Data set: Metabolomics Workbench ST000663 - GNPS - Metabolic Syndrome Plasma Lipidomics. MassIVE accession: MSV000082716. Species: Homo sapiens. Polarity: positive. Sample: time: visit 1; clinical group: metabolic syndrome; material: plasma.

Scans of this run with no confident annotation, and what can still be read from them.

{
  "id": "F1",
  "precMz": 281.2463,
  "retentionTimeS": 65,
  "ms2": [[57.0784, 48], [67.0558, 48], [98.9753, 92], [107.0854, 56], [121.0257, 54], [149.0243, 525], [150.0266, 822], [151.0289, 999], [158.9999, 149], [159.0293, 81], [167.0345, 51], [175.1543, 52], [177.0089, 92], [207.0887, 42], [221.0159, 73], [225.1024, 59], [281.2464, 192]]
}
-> Best ion formula, uncertain: C18H33O2+. A better scan would help confirm this. Some main peaks are unassigned, so the spectrum may be mixed.

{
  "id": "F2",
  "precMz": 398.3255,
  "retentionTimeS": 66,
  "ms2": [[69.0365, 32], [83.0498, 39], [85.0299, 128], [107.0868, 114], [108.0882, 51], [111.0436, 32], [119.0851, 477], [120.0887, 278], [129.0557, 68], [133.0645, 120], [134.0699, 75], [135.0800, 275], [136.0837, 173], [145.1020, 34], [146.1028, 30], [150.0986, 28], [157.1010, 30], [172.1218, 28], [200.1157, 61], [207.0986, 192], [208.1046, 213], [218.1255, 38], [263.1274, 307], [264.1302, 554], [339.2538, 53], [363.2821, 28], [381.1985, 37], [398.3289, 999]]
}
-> Best ion formula, uncertain: C23H44NO4+.

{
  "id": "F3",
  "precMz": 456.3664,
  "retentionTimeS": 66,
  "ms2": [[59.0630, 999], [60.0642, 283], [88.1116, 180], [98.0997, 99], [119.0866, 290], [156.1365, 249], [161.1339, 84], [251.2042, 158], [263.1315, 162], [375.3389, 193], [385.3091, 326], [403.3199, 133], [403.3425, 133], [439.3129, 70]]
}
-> Small ions: 119.0866 C9H11+, 88.1116 C5H14N+.

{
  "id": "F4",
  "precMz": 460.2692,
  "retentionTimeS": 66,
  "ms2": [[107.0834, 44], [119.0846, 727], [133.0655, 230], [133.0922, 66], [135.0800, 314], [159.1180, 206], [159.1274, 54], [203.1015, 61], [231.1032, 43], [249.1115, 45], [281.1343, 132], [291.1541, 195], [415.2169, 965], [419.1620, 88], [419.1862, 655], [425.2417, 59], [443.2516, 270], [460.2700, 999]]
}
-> Best ion formula, uncertain: C26H38NO6+. A better scan would help confirm this.

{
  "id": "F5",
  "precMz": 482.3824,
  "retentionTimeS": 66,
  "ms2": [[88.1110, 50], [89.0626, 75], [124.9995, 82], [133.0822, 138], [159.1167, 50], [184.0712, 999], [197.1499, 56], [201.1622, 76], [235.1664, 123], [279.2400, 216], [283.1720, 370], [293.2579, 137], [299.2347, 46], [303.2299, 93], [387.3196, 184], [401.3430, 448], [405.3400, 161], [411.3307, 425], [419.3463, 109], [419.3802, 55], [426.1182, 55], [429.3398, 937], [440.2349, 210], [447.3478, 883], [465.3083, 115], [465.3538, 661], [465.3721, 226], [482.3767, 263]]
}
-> Precursor loses H2O + NH3 to 447.3478. Small ions: 159.1167 C12H15+.

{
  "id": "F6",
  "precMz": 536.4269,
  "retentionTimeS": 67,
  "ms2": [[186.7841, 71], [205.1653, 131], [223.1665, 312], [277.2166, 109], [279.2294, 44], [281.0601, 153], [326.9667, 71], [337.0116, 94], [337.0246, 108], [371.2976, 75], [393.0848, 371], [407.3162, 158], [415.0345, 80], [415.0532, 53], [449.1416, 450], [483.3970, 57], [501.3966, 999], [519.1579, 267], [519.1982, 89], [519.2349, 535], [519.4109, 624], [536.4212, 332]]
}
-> Best ion formula, uncertain: C32H58NO5+. A better scan would help confirm this. Some main peaks are unassigned, so the spectrum may be mixed.

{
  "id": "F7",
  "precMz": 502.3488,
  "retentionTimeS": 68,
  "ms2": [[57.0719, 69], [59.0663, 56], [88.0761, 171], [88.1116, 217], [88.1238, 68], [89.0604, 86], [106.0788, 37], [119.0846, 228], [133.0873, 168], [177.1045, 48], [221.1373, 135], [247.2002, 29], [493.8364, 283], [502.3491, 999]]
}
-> Small ions: 89.0604 C4H9O2+, 88.1116 C5H14N+, 88.0761 C4H10NO+.

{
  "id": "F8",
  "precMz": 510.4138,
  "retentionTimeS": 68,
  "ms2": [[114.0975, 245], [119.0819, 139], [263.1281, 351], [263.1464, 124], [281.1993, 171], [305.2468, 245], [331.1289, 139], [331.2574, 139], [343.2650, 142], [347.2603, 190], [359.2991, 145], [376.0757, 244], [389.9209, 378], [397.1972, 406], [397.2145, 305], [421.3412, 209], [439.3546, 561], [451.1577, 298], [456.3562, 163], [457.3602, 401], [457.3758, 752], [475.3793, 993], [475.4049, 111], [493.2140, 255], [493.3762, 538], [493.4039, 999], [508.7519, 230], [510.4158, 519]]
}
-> Best ion formula, uncertain: C30H56NO5+.

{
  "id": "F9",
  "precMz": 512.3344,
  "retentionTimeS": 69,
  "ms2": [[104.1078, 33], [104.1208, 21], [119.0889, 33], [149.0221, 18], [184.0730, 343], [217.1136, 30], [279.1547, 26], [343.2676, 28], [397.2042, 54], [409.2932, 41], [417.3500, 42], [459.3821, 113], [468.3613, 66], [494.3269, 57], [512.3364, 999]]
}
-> Best ion formula, uncertain: C24H51NO8P+. Class: Glycerophospholipids. Estimated probability 0.77.
Peak formulas, by exact mass: 104.1078 = C5H14NO+; 184.0730 = C5H15NO4P+; 409.2932 = C24H41O5+ (H10NO3P lost); 494.3269 = C24H49NO7P+ (H2O lost); 512.3364 = C24H51NO8P+ precursor

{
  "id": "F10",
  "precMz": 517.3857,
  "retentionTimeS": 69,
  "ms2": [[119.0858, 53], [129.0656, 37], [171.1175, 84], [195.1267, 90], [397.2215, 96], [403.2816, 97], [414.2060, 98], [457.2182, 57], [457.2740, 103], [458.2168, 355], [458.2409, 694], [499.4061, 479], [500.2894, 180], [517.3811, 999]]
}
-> Small ions: 171.1175 C13H15+, 129.0656 C5H9N2O2+, 119.0858 C9H11+.

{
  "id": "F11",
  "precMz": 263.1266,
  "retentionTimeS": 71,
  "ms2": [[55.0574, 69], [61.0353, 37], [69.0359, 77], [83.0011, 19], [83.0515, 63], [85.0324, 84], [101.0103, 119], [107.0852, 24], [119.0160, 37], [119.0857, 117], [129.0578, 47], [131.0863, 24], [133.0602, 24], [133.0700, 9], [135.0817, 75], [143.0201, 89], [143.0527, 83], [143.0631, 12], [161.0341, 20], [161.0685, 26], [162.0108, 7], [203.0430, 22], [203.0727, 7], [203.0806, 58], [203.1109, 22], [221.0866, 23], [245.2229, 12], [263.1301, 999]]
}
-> Precursor loses C5H8O4 to 131.0863. Small ions: 131.0863 C10H11+, 119.0857 C9H11+, 107.0852 C8H11+.

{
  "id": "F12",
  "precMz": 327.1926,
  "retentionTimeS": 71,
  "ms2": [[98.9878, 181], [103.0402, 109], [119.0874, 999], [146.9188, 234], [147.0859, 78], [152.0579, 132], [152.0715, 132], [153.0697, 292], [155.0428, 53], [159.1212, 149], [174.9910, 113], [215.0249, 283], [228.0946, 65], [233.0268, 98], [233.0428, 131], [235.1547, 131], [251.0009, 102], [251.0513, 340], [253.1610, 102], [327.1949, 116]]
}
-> Best ion formula, uncertain: C21H27O3+. The call may need more than this one scan.

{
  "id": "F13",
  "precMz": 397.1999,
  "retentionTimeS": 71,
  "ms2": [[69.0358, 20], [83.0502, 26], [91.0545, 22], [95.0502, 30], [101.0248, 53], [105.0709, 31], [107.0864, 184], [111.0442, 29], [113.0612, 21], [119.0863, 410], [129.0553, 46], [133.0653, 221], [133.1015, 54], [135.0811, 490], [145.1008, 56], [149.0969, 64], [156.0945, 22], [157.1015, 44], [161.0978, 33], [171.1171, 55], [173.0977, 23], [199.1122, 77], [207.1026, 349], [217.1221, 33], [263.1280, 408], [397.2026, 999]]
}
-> Best ion formula, uncertain: C24H29O5+. Estimated probability 0.58.
Candidates for C24H30O6 [M+H-H2O]+, with the chance of each: Dimethyldibenzylidene sorbitol, Cc1ccc(C2OC3COC(c4ccc(C)c(C)c4)OC3C(C(O)CO)O2)cc1C (10%); Cc1cc(C)cc(C2OC3COC(c4cc(C)cc(C)c4)OC3C(C(O)CO)O2)c1 (3%); none of these (87%)
Peak formulas, by exact mass: 83.0502 = C5H7O+; 91.0545 = C7H7+; 95.0502 = C6H7O+; 105.0709 = C8H9+; 107.0864 = C8H11+; 111.0442 = C6H7O2+; 119.0863 = C9H11+; 129.0553 = C6H9O3+; 133.0653 = C9H9O+; 133.1015 = C10H13+; 135.0811 = C9H11O+; 145.1008 = C11H13+; 149.0969 = C10H13O+; 157.1015 = C12H13+; 171.1171 = C13H15+; 199.1122 = C14H15O+ (C10H14O4 lost); 207.1026 = C12H15O3+ (C12H14O2 lost); 217.1221 = C14H17O2+ (C10H12O3 lost); 263.1280 = C15H19O4+ (C9H10O lost); 397.2026 = C24H29O5+ precursor

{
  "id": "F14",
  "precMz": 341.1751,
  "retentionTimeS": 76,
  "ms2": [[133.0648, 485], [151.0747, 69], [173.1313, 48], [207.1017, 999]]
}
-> C21H25O4+; most likely C21H24O4 as [M+H]+. No structure assigned. Estimated probability 0.75.
Candidates for C21H24O4 [M+H]+, with the chance of each: Bisphenol A diglycidyl ether, CC(C)(c1ccc(OCC2CO2)cc1)c1ccc(OCC2CO2)cc1 (16%); none of these (84%)
Peak formulas, by exact mass: 133.0648 = C9H9O+; 151.0747 = C9H11O2+ (C12H14O2 lost); 207.1017 = C12H15O3+ (C9H10O lost)

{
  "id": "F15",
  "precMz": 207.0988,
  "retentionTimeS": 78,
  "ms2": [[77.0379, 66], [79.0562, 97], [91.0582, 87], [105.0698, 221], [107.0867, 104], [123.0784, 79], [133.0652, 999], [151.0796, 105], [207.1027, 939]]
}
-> Small ions: 107.0867 C8H11+.

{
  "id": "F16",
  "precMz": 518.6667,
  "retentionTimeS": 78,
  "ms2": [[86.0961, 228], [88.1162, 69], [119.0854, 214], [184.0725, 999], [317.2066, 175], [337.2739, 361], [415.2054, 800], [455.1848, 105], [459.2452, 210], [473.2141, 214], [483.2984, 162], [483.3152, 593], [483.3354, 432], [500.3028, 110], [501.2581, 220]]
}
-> Small ions: 119.0854 C9H11+, 86.0961 C5H12N+.

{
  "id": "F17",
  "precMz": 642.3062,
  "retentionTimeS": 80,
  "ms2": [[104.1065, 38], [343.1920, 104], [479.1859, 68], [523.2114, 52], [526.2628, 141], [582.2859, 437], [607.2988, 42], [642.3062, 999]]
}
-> Precursor loses C2H4O2 to 582.2859. Small ions: 104.1065 C5H14NO+.

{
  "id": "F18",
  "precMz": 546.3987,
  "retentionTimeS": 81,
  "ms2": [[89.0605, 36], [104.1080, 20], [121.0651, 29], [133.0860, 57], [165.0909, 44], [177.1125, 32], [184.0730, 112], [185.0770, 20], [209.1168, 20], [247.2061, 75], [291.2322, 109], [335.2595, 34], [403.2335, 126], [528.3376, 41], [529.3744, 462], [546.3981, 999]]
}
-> C29H56NO8+; most likely C29H52O8 as [M+NH4]+. No structure assigned. Estimated probability 0.72.
Candidates for C29H52O8 [M+NH4]+, with the chance of each: CCCCCCCCCc1ccc(OCCOCCOCCOCCOCCOCCOCCO)cc1 (21%); CCCCCCC(C)(C)c1ccc(OCCOCCOCCOCCOCCOCCOCCO)cc1 (6%); none of these (73%)
Peak formulas, by exact mass: 121.0651 = C8H9O+; 165.0909 = C10H13O2+; 184.0730 = C9H12O4+•; 209.1168 = C12H17O3+; 247.2061 = C17H27O+; 291.2322 = C19H31O2+; 403.2335 = C20H35O8+ (C9H21N lost); 529.3744 = C29H53O8+ (NH3 lost); 546.3981 = C29H56NO8+ precursor

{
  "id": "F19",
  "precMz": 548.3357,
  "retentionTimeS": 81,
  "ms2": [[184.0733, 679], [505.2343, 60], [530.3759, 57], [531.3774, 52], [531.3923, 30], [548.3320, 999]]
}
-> Best ion formula, uncertain: C27H51NO8P+. Estimated probability 0.82.
Peak formulas, by exact mass: 184.0733 = C5H15NO4P+; 548.3320 = C27H51NO8P+ precursor
